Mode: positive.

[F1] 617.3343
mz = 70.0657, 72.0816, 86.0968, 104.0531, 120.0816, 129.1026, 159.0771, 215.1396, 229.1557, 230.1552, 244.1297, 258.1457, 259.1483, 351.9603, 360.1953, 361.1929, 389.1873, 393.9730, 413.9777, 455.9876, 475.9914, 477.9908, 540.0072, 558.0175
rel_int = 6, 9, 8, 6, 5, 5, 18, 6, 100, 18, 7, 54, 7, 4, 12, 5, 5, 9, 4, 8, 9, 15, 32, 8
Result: Fragments with one fitting formula: 86.0968 C5H12N+, 72.0816 C4H10N+, 70.0657 C4H8N+. Formula: undetermined. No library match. Eluted at 220 s.

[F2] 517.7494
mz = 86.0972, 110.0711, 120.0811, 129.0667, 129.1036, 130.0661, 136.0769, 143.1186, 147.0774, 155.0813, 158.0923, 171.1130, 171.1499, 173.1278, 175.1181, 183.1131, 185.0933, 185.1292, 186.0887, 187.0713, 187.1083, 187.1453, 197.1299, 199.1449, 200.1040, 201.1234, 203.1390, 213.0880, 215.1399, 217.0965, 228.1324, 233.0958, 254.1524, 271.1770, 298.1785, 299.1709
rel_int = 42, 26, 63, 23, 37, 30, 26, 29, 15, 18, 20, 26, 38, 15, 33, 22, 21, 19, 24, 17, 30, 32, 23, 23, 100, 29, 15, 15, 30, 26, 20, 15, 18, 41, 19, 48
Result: Fragments with one fitting formula: 158.0923 C6H12N3O2+, 143.1186 C7H15N2O+, 136.0769 C8H10NO+, 130.0661 C9H8N+, 129.1036 C6H13N2O+, 120.0811 C8H10N+, 110.0711 C5H8N3+, 86.0972 C5H12N+. Possible markers: 136.0769 (tyrosine immonium), 130.0661 (indole methylene), 120.0811 (phenylalanine immonium). Formula: undetermined. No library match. Eluted at 183 s.

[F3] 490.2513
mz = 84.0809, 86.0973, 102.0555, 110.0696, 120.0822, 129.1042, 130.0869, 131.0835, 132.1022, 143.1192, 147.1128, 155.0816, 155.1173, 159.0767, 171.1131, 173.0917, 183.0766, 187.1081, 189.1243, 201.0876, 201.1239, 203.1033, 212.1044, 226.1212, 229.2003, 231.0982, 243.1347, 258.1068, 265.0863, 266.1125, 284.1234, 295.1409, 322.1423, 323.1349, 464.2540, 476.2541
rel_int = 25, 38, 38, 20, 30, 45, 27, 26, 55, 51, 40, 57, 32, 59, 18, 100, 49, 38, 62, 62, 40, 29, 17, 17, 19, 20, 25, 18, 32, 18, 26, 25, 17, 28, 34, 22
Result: Tentative composition C20H36N5O9+. (p = 0.52). Eluted at 154 s.
Peaks: 84.0809 C5H10N+ | 86.0973 C5H12N+ | 102.0555 C4H8NO2+ | 120.0822 C8H10N+ | 130.0869 C6H12NO2+ | 132.1022 C6H14NO2+ | 143.1192 C7H15N2O+ | 147.1128 C6H15N2O2+ | 155.0816 C7H11N2O2+ | 159.0767 C6H11N2O3+ | 171.1131 C8H15N2O2+ | 173.0917 C7H13N2O3+ | 183.0766 C8H11N2O3+ | 187.1081 C8H15N2O3+ | 189.1243 C8H17N2O3+ | 201.0876 C8H13N2O4+ | 201.1239 C9H17N2O3+ | 203.1033 C8H15N2O4+ | 212.1044 C9H14N3O3+ | 231.0982 C9H15N2O5+ | 243.1347 C11H19N2O4+ | 265.0863 C17H13O3+ | 266.1125 C12H16N3O4+ | 284.1234 C12H18N3O5+ | 322.1423 C17H22O6+• | 323.1349 C13H23O9+

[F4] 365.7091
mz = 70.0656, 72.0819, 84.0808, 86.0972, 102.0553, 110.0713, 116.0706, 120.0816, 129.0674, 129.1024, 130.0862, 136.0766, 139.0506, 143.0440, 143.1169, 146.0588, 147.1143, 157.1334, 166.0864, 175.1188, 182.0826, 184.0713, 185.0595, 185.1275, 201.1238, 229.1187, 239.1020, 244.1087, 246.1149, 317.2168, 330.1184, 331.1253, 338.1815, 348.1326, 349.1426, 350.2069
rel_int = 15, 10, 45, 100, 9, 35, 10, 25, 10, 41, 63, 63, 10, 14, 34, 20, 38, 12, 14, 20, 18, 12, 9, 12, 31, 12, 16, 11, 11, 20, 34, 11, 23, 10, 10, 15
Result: Fragments with one fitting formula: 136.0766 C8H10NO+, 120.0816 C8H10N+, 116.0706 C5H10NO2+, 102.0553 C4H8NO2+, 86.0972 C5H12N+, 84.0808 C5H10N+, 72.0819 C4H10N+, 70.0656 C4H8N+. Possible markers: 136.0766 (tyrosine immonium), 120.0816 (phenylalanine immonium), 84.0808 (lysine or pipecolate immonium). Formula: undetermined. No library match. Eluted at 171 s.

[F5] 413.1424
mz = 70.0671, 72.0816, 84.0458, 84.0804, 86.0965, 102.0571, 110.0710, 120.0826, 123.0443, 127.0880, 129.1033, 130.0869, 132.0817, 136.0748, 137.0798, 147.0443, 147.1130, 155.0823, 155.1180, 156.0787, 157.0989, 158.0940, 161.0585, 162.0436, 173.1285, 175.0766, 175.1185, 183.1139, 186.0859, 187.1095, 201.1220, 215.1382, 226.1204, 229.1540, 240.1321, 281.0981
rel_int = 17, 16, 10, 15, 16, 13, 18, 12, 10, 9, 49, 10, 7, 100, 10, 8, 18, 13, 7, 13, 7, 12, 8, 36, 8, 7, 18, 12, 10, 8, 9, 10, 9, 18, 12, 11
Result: [M+H]+ of C15H20N6O8; best candidate, uncertain: N6-Threonylcarbamoyladenosine, CC(O)C(NC(=O)Nc1ncnc2c1ncn2C1OC(CO)C(O)C1O)C(=O)O. Class: Purine nucleosides. A better scan would help confirm this. (p = 0.62). Eluted at 164 s.
Chance of each structure for C15H20N6O8 [M+H]+: N6-Threonylcarbamoyladenosine, CC(O)C(NC(=O)Nc1ncnc2c1ncn2C1OC(CO)C(O)C1O)C(=O)O, p=62% | none of these, p=38%
Peaks: 72.0816 C4H10N+ | 84.0804 C5H10N+ | 86.0965 C5H12N+ | 110.0710 C5H8N3+ | 123.0443 C7H7O2+ | 127.0880 C6H11N2O+ | 129.1033 C6H13N2O+ | 130.0869 C6H12NO2+ | 132.0817 C9H10N+ | 136.0748 C6H8N4+• | 147.0443 C9H7O2+ | 147.1130 C6H15N2O2+ | 155.0823 C7H11N2O2+ | 155.1180 C8H15N2O+ | 162.0436 C8H6N2O2+• | 173.1285 C8H17N2O2+ | 175.0766 C11H11O2+ | 175.1185 C6H15N4O2+ | 183.1139 C9H15N2O2+

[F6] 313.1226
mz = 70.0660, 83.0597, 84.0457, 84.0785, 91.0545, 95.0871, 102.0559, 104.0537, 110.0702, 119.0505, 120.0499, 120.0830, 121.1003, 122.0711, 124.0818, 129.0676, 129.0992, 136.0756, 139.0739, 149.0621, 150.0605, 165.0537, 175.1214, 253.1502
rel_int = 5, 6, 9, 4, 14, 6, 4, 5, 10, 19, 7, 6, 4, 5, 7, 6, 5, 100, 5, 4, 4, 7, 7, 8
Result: Tentative composition C14H21N2O4S+. A better scan would help confirm this. (p = 0.73). Eluted at 93 s.
Chance of each structure for C14H20N2O4S [M+H]+: Tyr-Met, CSCCC(NC(=O)C(N)Cc1ccc(O)cc1)C(=O)O, p=22% | Methionyl-tyrosine, CSCCC(N)C(=O)NC(Cc1ccc(O)cc1)C(=O)O, p=16% | none of these, p=62%
Peaks: 70.0660 C4H8N+ | 83.0597 C4H7N2+ | 91.0545 C7H7+ | 102.0559 C4H8NO2+ | 104.0537 C4H10NS+ | 119.0505 C8H7O+ | 136.0756 C8H10NO+

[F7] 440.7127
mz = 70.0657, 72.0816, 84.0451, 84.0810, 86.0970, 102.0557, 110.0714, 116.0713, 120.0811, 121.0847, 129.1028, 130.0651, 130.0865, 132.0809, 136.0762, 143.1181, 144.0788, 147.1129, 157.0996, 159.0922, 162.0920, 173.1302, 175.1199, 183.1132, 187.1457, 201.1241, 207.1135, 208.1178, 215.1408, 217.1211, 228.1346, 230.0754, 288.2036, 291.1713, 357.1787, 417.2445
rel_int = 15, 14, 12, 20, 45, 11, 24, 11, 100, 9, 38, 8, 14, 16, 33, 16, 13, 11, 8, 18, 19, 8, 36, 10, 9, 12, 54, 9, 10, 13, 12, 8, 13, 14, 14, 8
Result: Fragments with one fitting formula: 159.0922 C10H11N2+, 147.1129 C6H15N2O2+, 132.0809 C9H10N+, 130.0651 C9H8N+, 120.0811 C8H10N+, 116.0713 C5H10NO2+, 102.0557 C4H8NO2+, 86.0970 C5H12N+, 84.0810 C5H10N+, 84.0451 C4H6NO+, 72.0816 C4H10N+, 70.0657 C4H8N+. Possible markers: 159.0922 (tryptophan immonium), 120.0811 (phenylalanine immonium), 86.0970 (leucine or isoleucine immonium). Formula: undetermined. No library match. Eluted at 181 s.

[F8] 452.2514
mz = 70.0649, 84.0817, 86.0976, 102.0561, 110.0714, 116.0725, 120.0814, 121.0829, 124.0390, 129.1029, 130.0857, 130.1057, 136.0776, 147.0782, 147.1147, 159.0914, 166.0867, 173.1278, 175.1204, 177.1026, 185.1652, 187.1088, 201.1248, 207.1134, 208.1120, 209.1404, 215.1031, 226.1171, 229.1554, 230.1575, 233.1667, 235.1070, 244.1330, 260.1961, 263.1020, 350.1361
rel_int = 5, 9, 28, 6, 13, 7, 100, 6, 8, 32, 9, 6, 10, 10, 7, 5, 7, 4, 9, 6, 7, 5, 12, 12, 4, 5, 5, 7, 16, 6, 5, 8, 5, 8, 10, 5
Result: Fragments with one fitting formula: 129.1029 C6H13N2O+, 120.0814 C8H10N+, 102.0561 C4H8NO2+, 86.0976 C5H12N+, 84.0817 C5H10N+, 70.0649 C4H8N+. Possible markers: 120.0814 (phenylalanine immonium), 86.0976 (leucine or isoleucine immonium). Formula: undetermined. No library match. Eluted at 217 s.

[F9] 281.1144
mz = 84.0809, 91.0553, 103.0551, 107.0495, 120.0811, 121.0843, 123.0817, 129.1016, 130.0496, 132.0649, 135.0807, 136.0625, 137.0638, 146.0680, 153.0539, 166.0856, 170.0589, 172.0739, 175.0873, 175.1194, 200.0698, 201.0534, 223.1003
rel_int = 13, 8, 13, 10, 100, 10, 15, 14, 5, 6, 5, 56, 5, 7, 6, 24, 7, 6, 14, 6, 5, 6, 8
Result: Likely Asp-Phe, NC(CC(=O)O)C(=O)NC(Cc1ccccc1)C(=O)O or a close isomer (C13H16N2O5, [M+H]+). Class: Carboxylic acids and derivatives. (p = 0.89). Eluted at 90 s.
Chance of each structure for C13H16N2O5 [M+H]+: Asp-Phe, NC(CC(=O)O)C(=O)NC(Cc1ccccc1)C(=O)O, p=89% | H-phe-asp-oh, NC(Cc1ccccc1)C(=O)NC(CC(=O)O)C(=O)O, p=4% | none of these, p=7%
Peaks: 84.0809 C5H10N+ | 91.0553 C7H7+ | 103.0551 C8H7+ | 107.0495 C7H7O+ | 120.0811 C8H10N+ | 123.0817 C8H11O+ | 129.1016 C6H13N2O+ | 130.0496 C5H8NO3+ | 132.0649 C5H10NO3+ | 135.0807 C9H11O+ | 136.0625 C7H8N2O+• | 166.0856 C9H12NO2+ | 175.0873 C10H11N2O+ | 200.0698 C12H10NO2+

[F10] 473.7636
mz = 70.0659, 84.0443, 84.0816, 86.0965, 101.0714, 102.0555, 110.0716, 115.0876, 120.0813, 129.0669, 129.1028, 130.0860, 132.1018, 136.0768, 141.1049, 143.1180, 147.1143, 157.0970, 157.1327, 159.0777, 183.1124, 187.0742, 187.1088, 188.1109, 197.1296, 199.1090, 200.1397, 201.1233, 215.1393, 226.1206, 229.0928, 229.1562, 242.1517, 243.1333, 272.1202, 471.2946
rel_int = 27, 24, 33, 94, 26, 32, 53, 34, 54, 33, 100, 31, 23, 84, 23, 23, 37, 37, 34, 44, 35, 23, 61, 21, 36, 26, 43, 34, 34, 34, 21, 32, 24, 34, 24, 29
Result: Fragments with one fitting formula: 136.0768 C8H10NO+, 120.0813 C8H10N+, 115.0876 C5H11N2O+, 102.0555 C4H8NO2+, 101.0714 C4H9N2O+, 86.0965 C5H12N+, 84.0816 C5H10N+, 84.0443 C4H6NO+, 70.0659 C4H8N+. Possible markers: 136.0768 (tyrosine immonium), 120.0813 (phenylalanine immonium), 86.0965 (leucine or isoleucine immonium). Formula: undetermined. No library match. Eluted at 181 s.

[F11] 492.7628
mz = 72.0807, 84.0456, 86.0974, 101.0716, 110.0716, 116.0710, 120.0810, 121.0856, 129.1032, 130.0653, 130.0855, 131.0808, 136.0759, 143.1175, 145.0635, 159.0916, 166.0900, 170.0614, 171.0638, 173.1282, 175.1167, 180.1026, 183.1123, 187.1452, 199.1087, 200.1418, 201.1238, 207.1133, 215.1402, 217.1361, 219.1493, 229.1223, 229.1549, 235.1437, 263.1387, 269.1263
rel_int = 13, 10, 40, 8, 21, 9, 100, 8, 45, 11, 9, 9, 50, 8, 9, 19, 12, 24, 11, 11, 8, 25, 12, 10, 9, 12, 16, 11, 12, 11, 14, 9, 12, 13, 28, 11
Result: Fragments with one fitting formula: 159.0916 C10H11N2+, 131.0808 C5H11N2O2+, 130.0653 C9H8N+, 129.1032 C6H13N2O+, 120.0810 C8H10N+, 116.0710 C5H10NO2+, 101.0716 C4H9N2O+, 86.0974 C5H12N+, 84.0456 C4H6NO+, 72.0807 C4H10N+. Possible markers: 159.0916 (tryptophan immonium), 120.0810 (phenylalanine immonium), 86.0974 (leucine or isoleucine immonium). Formula: undetermined. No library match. Eluted at 216 s.

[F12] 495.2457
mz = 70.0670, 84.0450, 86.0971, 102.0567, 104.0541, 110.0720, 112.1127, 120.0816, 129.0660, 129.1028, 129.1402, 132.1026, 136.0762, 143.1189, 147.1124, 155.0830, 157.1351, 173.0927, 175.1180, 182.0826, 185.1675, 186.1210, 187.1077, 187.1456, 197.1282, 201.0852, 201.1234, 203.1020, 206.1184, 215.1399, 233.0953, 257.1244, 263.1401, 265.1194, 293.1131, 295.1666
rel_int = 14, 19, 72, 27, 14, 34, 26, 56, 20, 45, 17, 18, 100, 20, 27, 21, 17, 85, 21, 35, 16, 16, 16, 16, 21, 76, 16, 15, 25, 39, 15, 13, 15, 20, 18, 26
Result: Tentative composition C23H35N4O8+. (p = 0.61). Eluted at 182 s.
Peaks: 84.0450 C4H6NO+ | 86.0971 C5H12N+ | 110.0720 C5H8N3+ | 112.1127 C7H14N+ | 120.0816 C8H10N+ | 129.0660 C5H9N2O2+ | 129.1028 C6H13N2O+ | 132.1026 C6H14NO2+ | 136.0762 C8H10NO+ | 143.1189 C7H15N2O+ | 147.1124 C6H15N2O2+ | 173.0927 C7H13N2O3+ | 182.0826 C9H12NO3+ | 187.1077 C8H15N2O3+ | 187.1456 C9H19N2O2+ | 197.1282 C10H17N2O2+ | 201.1234 C9H17N2O3+ | 203.1020 C8H15N2O4+ | 206.1184 C12H16NO2+ | 215.1399 C10H19N2O3+ | 263.1401 C14H19N2O3+ | 265.1194 C13H17N2O4+ | 293.1131 C14H17N2O5+ | 295.1666 C15H23N2O4+

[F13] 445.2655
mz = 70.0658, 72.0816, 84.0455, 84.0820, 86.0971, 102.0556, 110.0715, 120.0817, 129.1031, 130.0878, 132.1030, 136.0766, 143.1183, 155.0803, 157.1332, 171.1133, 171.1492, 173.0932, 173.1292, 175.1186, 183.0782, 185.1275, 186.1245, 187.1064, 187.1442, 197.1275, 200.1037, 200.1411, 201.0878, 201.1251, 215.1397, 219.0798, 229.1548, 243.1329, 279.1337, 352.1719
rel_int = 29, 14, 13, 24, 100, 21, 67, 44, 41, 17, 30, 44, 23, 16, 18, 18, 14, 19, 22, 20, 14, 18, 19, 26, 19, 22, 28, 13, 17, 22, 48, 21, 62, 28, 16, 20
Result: Tentative composition C20H37N4O7+. A better scan would help confirm this. (p = 0.71). Eluted at 190 s.
Peaks: 70.0658 C4H8N+ | 72.0816 C4H10N+ | 84.0455 C4H6NO+ | 84.0820 C5H10N+ | 86.0971 C5H12N+ | 102.0556 C4H8NO2+ | 110.0715 C5H8N3+ | 120.0817 C8H10N+ | 129.1031 C6H13N2O+ | 132.1030 C6H14NO2+ | 136.0766 C8H10NO+ | 143.1183 C7H15N2O+ | 157.1332 C8H17N2O+ | 171.1133 C8H15N2O2+ | 171.1492 C9H19N2O+ | 173.0932 C7H13N2O3+ | 173.1292 C8H17N2O2+ | 175.1186 C6H15N4O2+ | 186.1245 C8H16N3O2+ | 187.1442 C9H19N2O2+ | 200.1037 C8H14N3O3+ | 201.0878 C8H13N2O4+ | 201.1251 C9H17N2O3+ | 215.1397 C10H19N2O3+ | 229.1548 C11H21N2O3+ | 243.1329 C11H19N2O4+

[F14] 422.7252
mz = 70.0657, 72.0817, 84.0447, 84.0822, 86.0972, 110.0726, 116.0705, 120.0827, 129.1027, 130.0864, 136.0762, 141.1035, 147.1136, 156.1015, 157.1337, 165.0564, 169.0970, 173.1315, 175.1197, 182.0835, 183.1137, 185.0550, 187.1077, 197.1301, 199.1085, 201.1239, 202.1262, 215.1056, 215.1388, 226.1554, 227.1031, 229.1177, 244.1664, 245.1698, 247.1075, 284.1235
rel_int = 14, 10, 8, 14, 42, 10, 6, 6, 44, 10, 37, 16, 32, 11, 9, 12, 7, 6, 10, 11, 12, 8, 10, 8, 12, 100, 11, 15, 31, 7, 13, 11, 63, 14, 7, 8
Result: Fragments with one fitting formula: 141.1035 C7H13N2O+, 116.0705 C5H10NO2+, 86.0972 C5H12N+, 84.0447 C4H6NO+, 72.0817 C4H10N+, 70.0657 C4H8N+. Possible markers: 86.0972 (leucine or isoleucine immonium). Formula: undetermined. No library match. Eluted at 173 s.

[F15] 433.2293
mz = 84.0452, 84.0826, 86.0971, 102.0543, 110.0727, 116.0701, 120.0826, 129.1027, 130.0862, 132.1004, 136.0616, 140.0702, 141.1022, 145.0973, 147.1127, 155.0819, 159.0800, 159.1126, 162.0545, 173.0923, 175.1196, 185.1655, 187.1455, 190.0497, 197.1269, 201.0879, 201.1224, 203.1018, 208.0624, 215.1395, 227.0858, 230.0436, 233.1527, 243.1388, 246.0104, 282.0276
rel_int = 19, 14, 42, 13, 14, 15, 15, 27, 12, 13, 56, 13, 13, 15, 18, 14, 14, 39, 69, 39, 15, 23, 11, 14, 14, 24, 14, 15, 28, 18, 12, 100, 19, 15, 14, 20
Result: Fragments with one fitting formula: 173.0923 C7H13N2O3+, 147.1127 C6H15N2O2+, 145.0973 C6H13N2O2+, 116.0701 C5H10NO2+, 102.0543 C4H8NO2+, 86.0971 C5H12N+, 84.0452 C4H6NO+. Possible markers: 86.0971 (leucine or isoleucine immonium), 84.0452 (glutamate or glutamine fragment). Formula: undetermined. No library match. Eluted at 149 s.

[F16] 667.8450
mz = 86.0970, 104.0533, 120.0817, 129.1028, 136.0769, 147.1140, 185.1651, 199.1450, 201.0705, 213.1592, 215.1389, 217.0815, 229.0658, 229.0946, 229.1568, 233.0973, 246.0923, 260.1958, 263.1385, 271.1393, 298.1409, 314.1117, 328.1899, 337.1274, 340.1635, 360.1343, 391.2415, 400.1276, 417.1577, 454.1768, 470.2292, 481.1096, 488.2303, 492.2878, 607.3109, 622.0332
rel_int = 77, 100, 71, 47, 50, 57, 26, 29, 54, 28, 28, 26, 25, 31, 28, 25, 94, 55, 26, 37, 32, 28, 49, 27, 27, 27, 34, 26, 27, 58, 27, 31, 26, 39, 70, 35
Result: Fragments with one fitting formula: 136.0769 C8H10NO+, 120.0817 C8H10N+, 86.0970 C5H12N+. Possible markers: 136.0769 (tyrosine immonium), 120.0817 (phenylalanine immonium), 86.0970 (leucine or isoleucine immonium). Formula: undetermined. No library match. Eluted at 222 s.

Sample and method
Species: Mus musculus
Acquired on: maXis
Preparation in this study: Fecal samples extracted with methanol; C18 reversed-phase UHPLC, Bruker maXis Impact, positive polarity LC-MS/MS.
Material: feces
Extract: methanol
Method: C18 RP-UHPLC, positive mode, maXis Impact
Study: SEED Mouse Fecal
